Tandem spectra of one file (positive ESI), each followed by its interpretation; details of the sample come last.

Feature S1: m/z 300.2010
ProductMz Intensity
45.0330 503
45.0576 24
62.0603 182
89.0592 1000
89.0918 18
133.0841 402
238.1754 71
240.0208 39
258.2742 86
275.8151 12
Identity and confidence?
[M+NH4]+ of C12H26O7, probably Hexaethylene glycol, OCCOCCOCCOCCOCCOCCO. RT = 933 s.
Fragment ions: m/z 45.0330 C2H5O+; m/z 89.0592 C4H9O2+ from *CCOCCO
Ranked candidates for C12H26O7 [M+NH4]+: Hexaethylene glycol, OCCOCCOCCOCCOCCOCCO 0.89; not listed 0.11

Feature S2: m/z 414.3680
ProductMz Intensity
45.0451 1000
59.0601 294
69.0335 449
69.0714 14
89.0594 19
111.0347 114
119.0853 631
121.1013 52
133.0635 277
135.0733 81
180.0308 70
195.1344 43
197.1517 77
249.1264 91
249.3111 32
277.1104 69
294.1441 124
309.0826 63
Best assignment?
Small ions: 121.1013 C9H13+, 119.0853 C9H11+, 59.0601 C2H7N2+. Candidate ion formulas, none certain: C23H48N3O3+ (score 0.38, explains 64%). RT = 983 s

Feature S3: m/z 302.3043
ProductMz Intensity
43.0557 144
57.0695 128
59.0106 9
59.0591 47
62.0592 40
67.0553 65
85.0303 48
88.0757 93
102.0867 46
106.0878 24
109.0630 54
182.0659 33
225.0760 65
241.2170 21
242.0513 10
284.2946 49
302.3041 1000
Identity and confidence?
Ion formula C18H40NO2+; adduct and structure open. RT = 982 s

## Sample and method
Organism: Homo sapiens
Instrument: 6545 Q-TOF LC/MS
This injection: dose: 5 uL injection
Title: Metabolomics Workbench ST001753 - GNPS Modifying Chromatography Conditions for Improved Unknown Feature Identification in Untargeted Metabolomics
